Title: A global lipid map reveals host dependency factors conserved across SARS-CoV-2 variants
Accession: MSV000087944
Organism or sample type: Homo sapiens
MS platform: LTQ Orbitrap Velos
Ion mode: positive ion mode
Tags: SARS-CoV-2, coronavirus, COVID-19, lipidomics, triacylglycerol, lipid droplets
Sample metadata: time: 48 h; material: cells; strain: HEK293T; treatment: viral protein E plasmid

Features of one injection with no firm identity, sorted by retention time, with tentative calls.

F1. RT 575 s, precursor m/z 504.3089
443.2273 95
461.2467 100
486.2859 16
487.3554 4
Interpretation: Ion formula C23H48NNaO7P+; adduct and structure open. This scan alone may not settle the call. Some main peaks are unassigned, so the spectrum may be mixed.

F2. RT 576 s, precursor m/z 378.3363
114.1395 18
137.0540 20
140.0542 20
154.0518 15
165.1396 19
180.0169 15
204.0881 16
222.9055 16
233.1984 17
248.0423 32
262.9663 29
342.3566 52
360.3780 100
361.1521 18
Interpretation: Ion formula C22H45NNaO2+; adduct and structure open. Another ion of the same compound would help confirm this. Some main peaks are unassigned, so the spectrum may be mixed.

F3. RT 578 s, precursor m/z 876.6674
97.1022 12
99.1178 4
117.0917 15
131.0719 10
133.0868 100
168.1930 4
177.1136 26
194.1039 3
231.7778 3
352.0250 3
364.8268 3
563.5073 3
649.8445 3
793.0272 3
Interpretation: Likely formula C44H90O15 ([M+NH4]+, ion C44H94NO15+). Class: Organooxygen compounds. (p = 0.81).
Annotated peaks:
  177.1136 C8H17O4+
  133.0868 C6H13O3+
  131.0719 C6H11O3+
  117.0917 C6H13O2+
  97.1022 C7H13+
Candidates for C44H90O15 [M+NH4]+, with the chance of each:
  48% CCCCCCCCCCCCCCCCOCCOCCOCCOCCOCCOCCOCCOCCOCCOCCOCCOCCOCCOCCO
  52% something else
